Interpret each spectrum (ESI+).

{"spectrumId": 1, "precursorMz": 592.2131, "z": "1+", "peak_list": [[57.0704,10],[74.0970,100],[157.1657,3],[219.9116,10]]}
Fragments with one fitting formula: 74.0970 C4H12N+, 57.0704 C4H9+. Observed at 484 s.

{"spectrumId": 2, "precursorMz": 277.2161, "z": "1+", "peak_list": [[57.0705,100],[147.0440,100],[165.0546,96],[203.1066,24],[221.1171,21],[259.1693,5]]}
Composition C18H29O2+; not identified further. Observed at 581 s.

{"spectrumId": 3, "precursorMz": 252.1231, "z": "1+", "peak_list": [[74.0969,9,"C4H12N+ (loss of C9H6O4)"],[104.1073,17,"C5H14NO+ (loss of C8H4O3)"],[107.0858,10,"C8H11+ (loss of C5H7NO4)"],[119.0855,11,"C9H11+ (loss of C4H7NO4)"],[128.0712,10,"C6H10NO2+ (loss of C7H8O2)"],[135.0802,12,"C9H11O+ (loss of C4H7NO3)"],[135.1169,11,"C10H15+ (loss of C3H3NO4)"],[136.0752,14,"C8H10NO+ (loss of C5H8O3)"],[138.0537,9],[138.0913,16,"C8H12NO+ (loss of C5H6O3)"],[140.0715,9,"C7H10NO2+ (loss of C6H8O2)"],[140.1067,10,"C8H14NO+ (loss of C5H4O3)"],[147.0803,10,"C10H11O+ (loss of C3H7NO3)"],[151.0861,11],[162.0911,11,"C10H12NO+ (loss of C3H6O3)"],[164.0694,10],[164.1067,26,"C10H14NO+ (loss of C3H4O3)"],[174.0925,9,"C11H12NO+ (loss of C2H6O3)"],[178.0858,15,"C10H12NO2+ (loss of C3H6O2)"],[190.0864,15,"C11H12NO2+ (loss of C2H6O2)"],[206.0809,28,"C11H12NO3+ (loss of C2H6O)"],[206.1177,22,"C12H16NO2+ (loss of CH2O2)"],[208.0971,9,"C11H14NO3+ (loss of C2H4O)"],[216.1024,13,"C13H14NO2+ (loss of 2 H2O)"],[218.0157,48],[234.0758,100],[234.1104,49],[252.1223,90,"C13H18NO4+ precursor"]]}
Ion C13H18NO4+, likely [M+H]+ of C13H17NO4; structure open. Observed at 137 s.

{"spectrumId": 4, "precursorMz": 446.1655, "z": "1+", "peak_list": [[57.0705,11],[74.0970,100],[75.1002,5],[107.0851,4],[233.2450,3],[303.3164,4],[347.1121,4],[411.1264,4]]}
Ranked ion formulas (unconfirmed): C19H28NO11+ (53% of fragment height); C16H30N3NaO8P+ (60% of fragment height). Fragments with one fitting formula: 74.0970 C4H12N+, 57.0705 C4H9+. Observed at 168 s.

{"spectrumId": 5, "precursorMz": 167.0703, "z": "1+", "peak_list": [[65.0392,8,"C5H5+ (loss of C4H6O3)"],[84.9602,18],[93.0339,24,"C6H5O+ (loss of C3H6O2)"],[93.0703,5,"C7H9+ (loss of C2H2O3)"],[107.0859,9],[109.0649,4],[111.0443,100,"C6H7O2+ (loss of C3H4O)"],[121.0650,5,"C8H9O+ (loss of CH2O2)"],[121.1011,6],[139.0754,27,"C8H11O2+ (loss of CO)"],[149.0957,4],[167.0698,20,"C9H11O3+ precursor"]]}
Tentatively 3-Ethoxy-4-hydroxybenzaldehyde, CCOc1cc(C=O)ccc1O or a related isomer (C9H10O3, [M+H]+). Observed at 280 s.
Structure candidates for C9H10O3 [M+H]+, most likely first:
0.41 3-Ethoxy-4-hydroxybenzaldehyde, CCOc1cc(C=O)ccc1O
0.09 3-phenyllactic acid, O=C(O)C(O)Cc1ccccc1
0.50 not listed

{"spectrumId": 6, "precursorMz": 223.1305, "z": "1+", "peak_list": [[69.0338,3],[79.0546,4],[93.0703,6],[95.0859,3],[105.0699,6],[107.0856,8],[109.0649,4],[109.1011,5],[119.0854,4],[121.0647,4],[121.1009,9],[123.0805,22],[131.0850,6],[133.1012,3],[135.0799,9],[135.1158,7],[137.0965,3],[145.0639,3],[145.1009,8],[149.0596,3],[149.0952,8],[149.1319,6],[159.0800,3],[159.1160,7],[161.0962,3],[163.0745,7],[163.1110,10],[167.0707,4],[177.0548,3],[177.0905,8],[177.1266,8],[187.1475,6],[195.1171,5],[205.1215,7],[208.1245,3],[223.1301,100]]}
Precursor loses H2O to 205.1215, CH2O2 to 177.1266, CH2O2 + H2O to 159.1160. Fragments with one fitting formula: 109.1011 C8H13+, 95.0859 C7H11+, 69.0338 C4H5O+. Observed at 305 s.

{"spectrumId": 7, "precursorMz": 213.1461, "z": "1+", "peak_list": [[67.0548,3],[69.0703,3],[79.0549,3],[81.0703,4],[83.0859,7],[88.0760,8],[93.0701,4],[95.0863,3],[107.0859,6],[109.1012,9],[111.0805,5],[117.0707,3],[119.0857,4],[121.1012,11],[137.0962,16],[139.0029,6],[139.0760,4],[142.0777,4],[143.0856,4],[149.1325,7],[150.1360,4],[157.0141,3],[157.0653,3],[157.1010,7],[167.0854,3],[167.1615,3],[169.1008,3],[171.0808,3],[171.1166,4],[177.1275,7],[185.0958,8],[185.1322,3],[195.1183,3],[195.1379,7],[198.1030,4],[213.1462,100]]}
Fragments with one fitting formula: 139.0760 C8H11O2+, 137.0962 C9H13O+. Observed at 361 s.

{"spectrumId": 8, "precursorMz": 318.1911, "z": "1+", "peak_list": [[55.0186,30,"C3H3O+"],[74.0967,5,"C4H12N+"],[113.0600,100,"C6H9O2+"],[120.8970,3],[128.9893,4],[221.1995,12]]}
Ion formula probably C15H28NO6+. Observed at 522 s.

{"spectrumId": 9, "precursorMz": 308.2583, "z": "1+", "peak_list": [[58.0659,12,"C3H8N+"],[74.0973,11,"C4H12N+"],[76.0763,100,"C3H10NO+"],[121.0648,4,"C8H9O+ (loss of C11H25NO)"],[149.0959,19,"C10H13O+ (loss of C9H21NO)"],[163.1117,3],[177.1271,5,"C12H17O+ (loss of C7H17NO)"],[221.9936,4],[233.1903,13,"C16H25O+ (loss of C3H9NO)"],[308.2574,8,"C19H34NO2+ precursor"]]}
Ion C19H34NO2+, likely [M+H]+ of C19H33NO2; structure open. Observed at 408 s.

{"spectrumId": 10, "precursorMz": 318.2063, "z": "1+", "peak_list": [[71.0497,2,"C4H7O+"],[74.0971,10,"C4H12N+"],[86.9967,1],[105.0706,1,"C8H9+"],[119.0859,2,"C9H11+ (loss of C10H17NO3)"],[146.0959,10,"C10H12N+ (loss of C9H16O3)"],[148.1119,2,"C10H14N+ (loss of C9H14O3)"],[150.0915,1,"C9H12NO+ (loss of C10H16O2)"],[171.0800,2,"C12H11O+ (loss of C7H17NO2)"],[184.1159,1],[198.1277,5,"C14H16N+ (loss of C5H12O3)"],[214.1585,3],[216.1045,1],[221.2409,1],[224.1419,2,"C13H20O3+•"],[226.0915,1],[226.1592,5,"C16H20N+ (loss of C3H8O3)"],[237.1130,2],[244.1351,1],[258.0802,2],[272.1313,2],[272.1667,2],[286.1812,5,"C18H24NO2+ (loss of CH4O)"],[300.1617,2],[318.2065,100,"C19H28NO3+ precursor"]]}
Ion formula probably C19H28NO3+. Observed at 196 s.

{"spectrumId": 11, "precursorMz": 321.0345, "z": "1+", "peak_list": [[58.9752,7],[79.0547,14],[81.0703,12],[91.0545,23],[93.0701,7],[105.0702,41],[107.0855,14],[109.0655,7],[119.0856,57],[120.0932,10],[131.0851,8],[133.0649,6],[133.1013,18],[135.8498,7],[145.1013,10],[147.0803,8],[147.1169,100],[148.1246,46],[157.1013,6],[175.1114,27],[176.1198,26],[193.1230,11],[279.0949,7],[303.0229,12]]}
Fragments with one fitting formula: 119.0856 C9H11+, 109.0655 C7H9O+, 107.0855 C8H11+, 105.0702 C8H9+, 93.0701 C7H9+, 91.0545 C7H7+, 81.0703 C6H9+, 79.0547 C6H7+. Observed at 534 s.

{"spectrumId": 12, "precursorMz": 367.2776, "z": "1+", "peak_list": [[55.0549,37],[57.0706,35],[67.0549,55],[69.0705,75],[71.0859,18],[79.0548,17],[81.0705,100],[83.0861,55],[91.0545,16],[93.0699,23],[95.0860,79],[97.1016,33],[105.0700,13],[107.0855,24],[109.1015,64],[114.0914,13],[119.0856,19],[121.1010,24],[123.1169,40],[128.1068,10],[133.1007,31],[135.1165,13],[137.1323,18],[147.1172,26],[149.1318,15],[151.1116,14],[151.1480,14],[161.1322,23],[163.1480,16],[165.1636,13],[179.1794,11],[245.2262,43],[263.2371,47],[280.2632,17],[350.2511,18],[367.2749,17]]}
Ranked ion formulas (unconfirmed): C21H39N2OS+ (67% of fragment height). Top candidate: [M+H]+ of C21H38N2OS. Under C21H39N2OS+: assigned ions: 350.2511 C21H36NOS+, 263.2371 C18H31O+, 245.2262 C18H29+, 179.1794 C13H23+, 165.1636 C12H21+, 163.1480 C12H19+, 161.1322 C12H17+, 151.1480 C11H19+, 151.1116 C10H15O+, 147.1172 C11H15+, 137.1323 C10H17+, 135.1165 C10H15+, 133.1007 C10H13+, 128.1068 C7H14NO+, 123.1169 C9H15+, 121.1010 C9H13+, 119.0856 C9H11+, 114.0914 C6H12NO+, 109.1015 C8H13+, 107.0855 C8H11+, 105.0700 C8H9+, 97.1016 C7H13+, 95.0860 C7H11+, 93.0699 C7H9+, 91.0545 C7H7+, 83.0861 C6H11+, 81.0705 C6H9+, 79.0548 C6H7+, 71.0859 C5H11+, 69.0705 C5H9+, 67.0549 C5H7+, 57.0706 C4H9+, 55.0549 C4H7+. Precursor loses NH3 to 350.2511. Observed at 619 s.

{"spectrumId": 13, "precursorMz": 236.1128, "z": "1+", "peak_list": [[57.0342,15,"C3H5O+ (loss of C6H13NO5)"],[101.0601,8,"C5H9O2+ (loss of C4H9NO4)"],[121.0648,6,"C8H9O+ (loss of CH9NO5)"],[144.9191,5],[148.0747,6],[159.0651,100,"C7H11O4+ (loss of C2H7NO2)"],[190.0863,10],[190.1230,18],[191.1258,6],[208.1330,6],[218.0813,16],[218.1164,12]]}
[M+NH4]+ of C9H14O6, probably triacetin, CC(=O)OCC(COC(C)=O)OC(C)=O. Observed at 248 s.
Structure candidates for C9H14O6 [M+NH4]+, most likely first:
0.74 triacetin, CC(=O)OCC(COC(C)=O)OC(C)=O
0.06 1,1-diacetyloxypropan-2-yl acetate, CC(=O)OC(C)C(OC(C)=O)OC(C)=O
0.20 not listed

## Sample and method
Source given for the study: environmental samples
Instrument: Q Exactive
Run details: material: seawater dissolved organic matter (PPL extract); setting: CTD cast seawater; method: LC-MS/MS positive mode, Q Exactive
Data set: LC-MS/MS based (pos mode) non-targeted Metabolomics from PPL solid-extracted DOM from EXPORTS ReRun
